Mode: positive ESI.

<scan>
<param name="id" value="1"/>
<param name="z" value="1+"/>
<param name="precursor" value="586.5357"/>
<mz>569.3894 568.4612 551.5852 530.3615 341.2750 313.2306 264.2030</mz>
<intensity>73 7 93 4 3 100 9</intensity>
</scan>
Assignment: Composition C35H72NO5+; not identified further. A better scan would help confirm this. Much of the strong signal is not assigned to this ion. Elutes at 3216 s.

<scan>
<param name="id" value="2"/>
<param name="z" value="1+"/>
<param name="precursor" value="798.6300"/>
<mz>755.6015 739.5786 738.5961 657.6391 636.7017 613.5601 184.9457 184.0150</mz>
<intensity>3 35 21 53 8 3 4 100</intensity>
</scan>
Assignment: Tentative composition C46H89NO7P+. Elutes at 3220 s.

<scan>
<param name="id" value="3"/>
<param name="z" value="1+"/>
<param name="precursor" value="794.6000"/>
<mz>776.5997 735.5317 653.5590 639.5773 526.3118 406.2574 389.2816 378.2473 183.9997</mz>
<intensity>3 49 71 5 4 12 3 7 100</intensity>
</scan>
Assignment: Tentative composition C46H85NO7P+. A better scan would help confirm this. Confidence 0.70. Elutes at 3221 s.

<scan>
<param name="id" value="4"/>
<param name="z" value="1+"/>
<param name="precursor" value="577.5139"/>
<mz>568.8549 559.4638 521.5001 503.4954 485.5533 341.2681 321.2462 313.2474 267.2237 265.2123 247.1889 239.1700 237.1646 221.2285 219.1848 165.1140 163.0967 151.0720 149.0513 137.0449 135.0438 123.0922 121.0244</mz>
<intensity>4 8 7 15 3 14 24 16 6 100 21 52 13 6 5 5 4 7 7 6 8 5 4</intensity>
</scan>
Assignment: Composition C37H69O4+; not identified further. A better scan would help confirm this. Elutes at 3259 s.

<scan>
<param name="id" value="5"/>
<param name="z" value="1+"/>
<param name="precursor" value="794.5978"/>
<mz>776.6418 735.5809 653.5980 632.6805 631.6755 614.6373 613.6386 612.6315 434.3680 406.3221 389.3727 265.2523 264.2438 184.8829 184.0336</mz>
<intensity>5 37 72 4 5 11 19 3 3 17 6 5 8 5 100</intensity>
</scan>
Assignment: Tentative composition C46H85NO7P+. A better scan would help confirm this. Much of the strong signal is not assigned to this ion. Elutes at 3283 s.

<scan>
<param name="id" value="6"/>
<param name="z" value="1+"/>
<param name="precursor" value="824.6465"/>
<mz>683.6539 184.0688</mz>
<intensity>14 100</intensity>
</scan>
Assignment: Composition C48H91NO7P+; not identified further. Much of the strong signal is not assigned to this ion. Elutes at 3238 s.

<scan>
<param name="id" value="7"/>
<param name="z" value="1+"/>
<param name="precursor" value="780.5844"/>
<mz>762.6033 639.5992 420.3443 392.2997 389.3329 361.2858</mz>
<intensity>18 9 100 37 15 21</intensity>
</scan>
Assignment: Tentative composition C45H83NO7P+. A better scan would help confirm this. Confidence 0.68. Elutes at 3207 s.

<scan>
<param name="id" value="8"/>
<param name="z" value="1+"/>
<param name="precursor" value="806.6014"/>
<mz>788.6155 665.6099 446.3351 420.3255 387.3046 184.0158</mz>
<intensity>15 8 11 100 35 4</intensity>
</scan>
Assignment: Tentative composition C47H85NO7P+. A better scan would help confirm this. Elutes at 3240 s.

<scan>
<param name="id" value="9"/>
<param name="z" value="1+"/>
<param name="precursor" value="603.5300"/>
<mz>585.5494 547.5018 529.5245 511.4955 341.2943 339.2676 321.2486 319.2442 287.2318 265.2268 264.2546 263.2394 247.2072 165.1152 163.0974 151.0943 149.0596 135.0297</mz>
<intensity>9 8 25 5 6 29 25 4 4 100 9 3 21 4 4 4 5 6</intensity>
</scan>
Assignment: Tentative composition C39H71O4+. Much of the strong signal is not assigned to this ion. Elutes at 3211 s.

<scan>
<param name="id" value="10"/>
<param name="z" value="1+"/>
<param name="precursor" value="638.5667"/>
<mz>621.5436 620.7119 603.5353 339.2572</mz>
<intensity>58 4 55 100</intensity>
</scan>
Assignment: Composition C39H76NO5+; not identified further. A better scan would help confirm this. Elutes at 3209 s.

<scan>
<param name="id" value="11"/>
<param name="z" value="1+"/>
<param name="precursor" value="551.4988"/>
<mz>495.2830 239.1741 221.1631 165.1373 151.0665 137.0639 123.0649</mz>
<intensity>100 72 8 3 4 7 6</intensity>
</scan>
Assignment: Composition C35H67O4+; not identified further. A better scan would help confirm this. Elutes at 3218 s.

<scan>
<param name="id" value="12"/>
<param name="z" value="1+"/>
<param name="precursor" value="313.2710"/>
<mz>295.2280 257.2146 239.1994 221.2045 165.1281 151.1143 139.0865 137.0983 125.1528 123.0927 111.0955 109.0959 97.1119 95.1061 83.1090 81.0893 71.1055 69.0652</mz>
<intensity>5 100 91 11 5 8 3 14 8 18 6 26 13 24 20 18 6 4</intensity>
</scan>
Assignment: Tentative composition C19H37O3+. Much of the strong signal is not assigned to this ion. Elutes at 3208 s.

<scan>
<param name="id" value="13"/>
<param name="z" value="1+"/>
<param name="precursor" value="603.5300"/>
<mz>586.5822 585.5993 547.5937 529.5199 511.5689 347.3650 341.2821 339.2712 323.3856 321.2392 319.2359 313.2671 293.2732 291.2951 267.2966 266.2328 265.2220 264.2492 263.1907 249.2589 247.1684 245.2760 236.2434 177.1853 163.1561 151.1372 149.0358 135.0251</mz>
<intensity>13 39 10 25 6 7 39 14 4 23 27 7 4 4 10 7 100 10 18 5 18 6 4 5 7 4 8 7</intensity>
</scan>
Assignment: Composition C39H71O4+; not identified further. A better scan would help confirm this. Elutes at 3286 s.

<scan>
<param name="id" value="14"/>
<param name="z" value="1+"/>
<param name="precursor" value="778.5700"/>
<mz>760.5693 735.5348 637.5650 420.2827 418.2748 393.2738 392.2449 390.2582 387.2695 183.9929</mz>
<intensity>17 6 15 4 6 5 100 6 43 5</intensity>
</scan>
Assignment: Tentative composition C45H81NO7P+. A better scan would help confirm this. Confidence 0.74. Elutes at 3261 s.

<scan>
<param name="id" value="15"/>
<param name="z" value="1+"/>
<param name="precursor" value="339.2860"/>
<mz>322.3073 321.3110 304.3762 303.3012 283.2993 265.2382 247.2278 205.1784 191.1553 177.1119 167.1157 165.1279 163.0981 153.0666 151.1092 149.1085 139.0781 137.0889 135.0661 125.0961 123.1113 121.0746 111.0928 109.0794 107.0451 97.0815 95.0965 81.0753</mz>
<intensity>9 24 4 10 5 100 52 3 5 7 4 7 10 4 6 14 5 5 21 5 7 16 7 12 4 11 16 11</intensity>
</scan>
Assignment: Composition C21H39O3+; not identified further. A better scan would help confirm this. Much of the strong signal is not assigned to this ion. Elutes at 3204 s.

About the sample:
Sample origin: Homo sapiens
Acquired on: LTQ Orbitrap Velos
Preparation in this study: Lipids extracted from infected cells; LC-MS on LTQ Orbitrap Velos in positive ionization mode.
Sample: dose: MOI 5; method: lipidomics, positive ionization, LTQ Orbitrap Velos; treatment: mock infection; time: 60 h post-infection; material: cells; strain: 2B4
Dataset: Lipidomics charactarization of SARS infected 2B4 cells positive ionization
